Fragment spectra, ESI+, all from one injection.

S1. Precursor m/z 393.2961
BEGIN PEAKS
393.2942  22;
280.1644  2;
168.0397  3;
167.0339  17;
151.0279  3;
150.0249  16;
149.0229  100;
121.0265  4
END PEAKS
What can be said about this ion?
C22H42NaO4+; most likely C22H42O4 as [M+Na]+. No structure assigned. Observed at 686 s.

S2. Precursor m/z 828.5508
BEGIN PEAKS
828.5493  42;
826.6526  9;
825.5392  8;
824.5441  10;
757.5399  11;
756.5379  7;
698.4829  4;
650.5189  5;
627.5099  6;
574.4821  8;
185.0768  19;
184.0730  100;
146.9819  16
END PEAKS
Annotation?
Probably PC 40:9, C48H78NO8P, as [M+H]+. (p = 0.75). Observed at 696 s.
Fragment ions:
  574.4821 = C36H64NO4+
  828.5493 = C48H79NO8P+ precursor

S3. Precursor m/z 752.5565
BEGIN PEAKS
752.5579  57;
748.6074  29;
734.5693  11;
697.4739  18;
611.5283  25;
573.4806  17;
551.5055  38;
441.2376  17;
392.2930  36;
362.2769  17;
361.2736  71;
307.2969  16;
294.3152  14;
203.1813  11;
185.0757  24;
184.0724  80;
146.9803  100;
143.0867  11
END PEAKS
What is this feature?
Ion formula probably C43H79NO7P+. (p = 0.89). Observed at 664 s.
Fragment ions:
  143.0867 = C11H11+
  203.1813 = C15H23+
  294.3152 = C20H40N+
  361.2736 = C23H37O3+
  441.2376 = C23H38O6P+
  551.5055 = C35H67O4+
  752.5579 = C43H79NO7P+ precursor

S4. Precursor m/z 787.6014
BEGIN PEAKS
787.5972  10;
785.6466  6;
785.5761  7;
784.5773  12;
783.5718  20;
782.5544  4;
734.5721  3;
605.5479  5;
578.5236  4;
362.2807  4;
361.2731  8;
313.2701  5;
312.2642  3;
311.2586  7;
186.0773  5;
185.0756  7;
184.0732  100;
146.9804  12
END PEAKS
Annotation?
Ion formula probably C44H85NO8P+. The selected precursor is its M+1 isotope peak. (p = 0.87). Observed at 690 s.

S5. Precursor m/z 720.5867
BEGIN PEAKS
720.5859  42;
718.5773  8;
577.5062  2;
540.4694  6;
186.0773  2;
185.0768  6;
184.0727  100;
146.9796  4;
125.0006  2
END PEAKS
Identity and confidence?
Probably PC O-32:0, C40H82NO7P, as [M+H]+. This scan alone may not settle the call. (p = 0.83). Observed at 683 s.

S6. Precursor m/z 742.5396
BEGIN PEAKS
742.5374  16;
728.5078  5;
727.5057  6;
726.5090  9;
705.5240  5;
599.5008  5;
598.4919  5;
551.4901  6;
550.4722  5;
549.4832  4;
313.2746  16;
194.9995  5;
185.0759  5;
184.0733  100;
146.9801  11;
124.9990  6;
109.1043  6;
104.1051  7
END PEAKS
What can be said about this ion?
Ion formula probably C41H77NO8P+. Observed at 733 s.
Fragment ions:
  313.2746 = C19H37O3+
  598.4919 = C35H69NO4P+
  726.5090 = C40H73NO8P+ loss of CH4
  742.5374 = C41H77NO8P+ precursor

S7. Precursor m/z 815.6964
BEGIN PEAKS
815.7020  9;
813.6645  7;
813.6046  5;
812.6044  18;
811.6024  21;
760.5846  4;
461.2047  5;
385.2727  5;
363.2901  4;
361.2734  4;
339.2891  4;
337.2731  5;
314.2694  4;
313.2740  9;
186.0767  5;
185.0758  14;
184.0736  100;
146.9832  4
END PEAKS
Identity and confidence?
C47H96N2O6P+; most likely C47H95N2O6P as [M+H]+. No structure assigned. (p = 0.90). Observed at 699 s.
Fragment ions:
  313.2740 = C19H37O3+
  314.2694 = C18H36NO3+
  337.2731 = C21H37O3+
  339.2891 = C21H39O3+
  361.2734 = C23H37O3+
  815.7020 = C47H96N2O6P+ precursor

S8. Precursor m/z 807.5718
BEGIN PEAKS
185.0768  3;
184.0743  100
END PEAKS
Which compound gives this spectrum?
A weak lead: PC 38:6, C46H80NO8P, [M+H]+. The selected precursor is its M+1 isotope peak. (p = 0.68). Observed at 662 s.

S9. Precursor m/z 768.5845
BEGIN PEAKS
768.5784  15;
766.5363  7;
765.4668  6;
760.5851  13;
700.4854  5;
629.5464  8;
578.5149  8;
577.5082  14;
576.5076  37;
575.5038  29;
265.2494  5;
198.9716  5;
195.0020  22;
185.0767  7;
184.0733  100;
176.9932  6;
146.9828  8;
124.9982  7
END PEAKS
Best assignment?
Composition C44H83NO7P+; not identified further. This scan alone may not settle the call. (p = 0.97). Observed at 723 s.
Fragment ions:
  575.5038 = C37H67O4+
  576.5076 = C33H71NO4P+

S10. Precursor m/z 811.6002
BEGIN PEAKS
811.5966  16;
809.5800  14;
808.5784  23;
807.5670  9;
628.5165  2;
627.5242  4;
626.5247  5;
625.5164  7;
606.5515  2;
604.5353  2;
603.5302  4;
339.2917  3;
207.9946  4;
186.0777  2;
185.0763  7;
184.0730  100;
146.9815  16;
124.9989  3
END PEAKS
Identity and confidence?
Probably PC 38:4, C46H84NO8P, as [M+H]+. The selected precursor is its M+1 isotope peak. (p = 0.78). Observed at 749 s.

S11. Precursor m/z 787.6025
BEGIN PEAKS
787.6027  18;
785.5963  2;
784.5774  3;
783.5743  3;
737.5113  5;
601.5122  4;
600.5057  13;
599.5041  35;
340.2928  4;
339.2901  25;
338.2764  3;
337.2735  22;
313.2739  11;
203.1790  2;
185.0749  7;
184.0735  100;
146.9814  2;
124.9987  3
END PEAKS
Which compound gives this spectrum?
Ion formula probably C44H85NO8P+. The selected precursor is its M+1 isotope peak. (p = 0.87). Observed at 718 s.

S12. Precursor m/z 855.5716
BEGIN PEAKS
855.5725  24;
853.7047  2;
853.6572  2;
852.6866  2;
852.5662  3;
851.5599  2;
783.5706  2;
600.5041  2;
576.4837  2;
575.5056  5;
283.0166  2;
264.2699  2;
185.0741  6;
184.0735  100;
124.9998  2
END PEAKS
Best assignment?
A weak lead: PC 42:10, C50H80NO8P, [M+H]+. The selected precursor is its M+1 isotope peak. (p = 0.55). Observed at 715 s.

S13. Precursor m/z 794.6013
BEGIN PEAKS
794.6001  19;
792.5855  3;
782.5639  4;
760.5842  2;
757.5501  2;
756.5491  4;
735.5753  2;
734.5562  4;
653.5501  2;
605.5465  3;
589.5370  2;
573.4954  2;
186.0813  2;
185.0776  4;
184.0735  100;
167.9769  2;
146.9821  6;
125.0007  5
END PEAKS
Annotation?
C46H85NO7P+; most likely C46H84NO7P as [M+H]+. No structure assigned. This scan alone may not settle the call. (p = 0.85). Observed at 675 s.

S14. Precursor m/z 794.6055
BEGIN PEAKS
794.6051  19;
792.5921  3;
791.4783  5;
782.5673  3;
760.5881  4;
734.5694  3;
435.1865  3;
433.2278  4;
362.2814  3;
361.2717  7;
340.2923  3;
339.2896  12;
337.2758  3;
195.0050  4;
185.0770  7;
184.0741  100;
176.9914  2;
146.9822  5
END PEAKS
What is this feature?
C46H85NO7P+; most likely C46H84NO7P as [M+H]+. No structure assigned. (p = 0.94). Observed at 709 s.
Fragment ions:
  195.0050 = C5H8O6P+
  339.2896 = C21H39O3+
  361.2717 = C23H37O3+
  794.6051 = C46H85NO7P+ precursor

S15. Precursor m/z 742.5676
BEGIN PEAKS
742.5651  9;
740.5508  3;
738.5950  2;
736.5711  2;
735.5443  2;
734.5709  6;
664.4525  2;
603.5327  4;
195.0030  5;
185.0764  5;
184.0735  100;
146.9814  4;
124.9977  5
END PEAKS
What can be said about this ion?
Probably PC O-34:3, C42H80NO7P, as [M+H]+. This scan alone may not settle the call. (p = 0.73). Observed at 698 s.

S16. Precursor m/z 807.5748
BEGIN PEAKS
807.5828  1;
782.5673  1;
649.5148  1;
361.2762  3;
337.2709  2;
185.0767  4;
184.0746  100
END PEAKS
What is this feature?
A weak lead: PC 38:6, C46H80NO8P, [M+H]+. The selected precursor is its M+1 isotope peak. (p = 0.50). Observed at 694 s.

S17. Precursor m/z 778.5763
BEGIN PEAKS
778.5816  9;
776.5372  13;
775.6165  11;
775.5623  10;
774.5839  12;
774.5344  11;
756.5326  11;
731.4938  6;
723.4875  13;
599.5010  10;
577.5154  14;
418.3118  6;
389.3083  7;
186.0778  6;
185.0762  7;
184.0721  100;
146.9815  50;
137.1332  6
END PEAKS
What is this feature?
Ion formula probably C43H82NNaO7P+. Likely class: Glycerophospholipids. This scan alone may not settle the call. (p = 0.69). Observed at 677 s.
Fragment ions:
  137.1332 = C10H17+
  778.5816 = C43H82NNaO7P+ precursor

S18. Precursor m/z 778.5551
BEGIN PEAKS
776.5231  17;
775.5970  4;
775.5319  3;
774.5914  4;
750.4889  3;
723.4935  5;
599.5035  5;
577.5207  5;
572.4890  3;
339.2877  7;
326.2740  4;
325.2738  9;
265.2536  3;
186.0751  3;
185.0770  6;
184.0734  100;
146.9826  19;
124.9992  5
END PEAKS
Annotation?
A weak lead: PS 35:0, C41H80NO10P, [M+H]+. This scan alone may not settle the call. (p = 0.64). Observed at 728 s.
Fragment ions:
  325.2738 = C20H37O3+
  339.2877 = C21H39O3+
  577.5207 = C37H69O4+
  599.5035 = C39H67O4+

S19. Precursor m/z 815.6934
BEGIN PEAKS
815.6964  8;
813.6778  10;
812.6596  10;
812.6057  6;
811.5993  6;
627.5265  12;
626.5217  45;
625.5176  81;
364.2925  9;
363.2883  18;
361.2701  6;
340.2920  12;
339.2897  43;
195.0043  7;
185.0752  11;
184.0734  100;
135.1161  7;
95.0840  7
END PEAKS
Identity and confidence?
Ion formula probably C47H96N2O6P+. Observed at 723 s.

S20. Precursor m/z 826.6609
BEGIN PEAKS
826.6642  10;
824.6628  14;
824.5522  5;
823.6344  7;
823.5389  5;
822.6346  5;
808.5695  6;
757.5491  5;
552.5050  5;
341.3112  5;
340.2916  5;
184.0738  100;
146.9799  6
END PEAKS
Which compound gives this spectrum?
C48H93NO7P+; most likely C48H92NO7P as [M+H]+. No structure assigned. This scan alone may not settle the call. (p = 0.79). Observed at 746 s.

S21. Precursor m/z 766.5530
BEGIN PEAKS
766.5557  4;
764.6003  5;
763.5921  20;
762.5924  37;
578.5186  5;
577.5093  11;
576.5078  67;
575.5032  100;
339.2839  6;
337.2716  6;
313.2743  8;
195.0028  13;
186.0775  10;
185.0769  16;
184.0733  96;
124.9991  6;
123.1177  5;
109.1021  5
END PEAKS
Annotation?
Ion formula probably C40H81NO10P+. This scan alone may not settle the call. (p = 0.72). Observed at 727 s.
Fragment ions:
  109.1021 = C8H13+
  123.1177 = C9H15+
  313.2743 = C19H37O3+
  337.2716 = C21H37O3+
  575.5032 = C37H67O4+
  576.5078 = C33H71NO4P+
  766.5557 = C40H81NO10P+ precursor

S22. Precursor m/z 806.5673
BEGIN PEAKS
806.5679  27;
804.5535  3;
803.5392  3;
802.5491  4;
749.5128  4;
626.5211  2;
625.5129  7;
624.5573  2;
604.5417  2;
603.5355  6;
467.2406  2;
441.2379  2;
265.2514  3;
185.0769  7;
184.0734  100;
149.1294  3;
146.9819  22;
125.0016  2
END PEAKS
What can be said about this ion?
C46H81NO8P+; most likely C46H80NO8P as [M+H]+. No structure assigned. (p = 0.89). Observed at 748 s.
Fragment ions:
  603.5355 = C39H71O4+
  806.5679 = C46H81NO8P+ precursor

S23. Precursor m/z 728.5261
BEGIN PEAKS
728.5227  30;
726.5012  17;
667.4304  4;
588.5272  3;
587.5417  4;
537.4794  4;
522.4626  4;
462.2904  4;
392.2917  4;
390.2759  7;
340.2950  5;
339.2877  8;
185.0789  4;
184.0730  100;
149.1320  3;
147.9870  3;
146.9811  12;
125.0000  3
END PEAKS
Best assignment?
C40H75NO8P+; most likely C40H74NO8P as [M+H]+. No structure assigned. This scan alone may not settle the call. (p = 0.81). Observed at 731 s.
Fragment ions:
  339.2877 = C21H39O3+
  390.2759 = C20H41NO4P+
  522.4626 = C29H65NO4P+
  587.5417 = C39H71O3+
  728.5227 = C40H75NO8P+ precursor

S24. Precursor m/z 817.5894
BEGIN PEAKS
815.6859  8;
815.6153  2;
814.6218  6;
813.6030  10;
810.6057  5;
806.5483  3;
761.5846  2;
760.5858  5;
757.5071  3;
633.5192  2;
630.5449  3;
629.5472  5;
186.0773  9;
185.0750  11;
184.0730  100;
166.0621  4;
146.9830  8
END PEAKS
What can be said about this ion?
Ion formula probably C46H84NNaO7P+. The selected precursor is its M+1 isotope peak. (p = 0.72). Observed at 658 s.

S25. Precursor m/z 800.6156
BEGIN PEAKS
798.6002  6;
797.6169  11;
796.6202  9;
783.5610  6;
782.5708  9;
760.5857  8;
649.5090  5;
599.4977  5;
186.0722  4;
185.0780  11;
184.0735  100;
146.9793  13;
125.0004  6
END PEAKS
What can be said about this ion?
C45H87NO8P+; most likely C45H86NO8P as [M+H]+. No structure assigned. This scan alone may not settle the call. (p = 0.81). Observed at 684 s.
Fragment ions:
  760.5857 = C42H83NO8P+ loss of C3H4

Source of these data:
Source: Homo sapiens
MS platform: maXis
Preparation in this study: Tissue sections extracted with ethyl acetate:methanol:water 2:2:1 (1 ml/g), dried, analysed by LC-MS/MS on a maXis high-resolution QTOF.
This injection: material: lung tissue; extract: ethyl acetate:methanol:water 2:2:1; clinical group: cystic fibrosis
Title: Cystic Fibrosis Human lung tissue
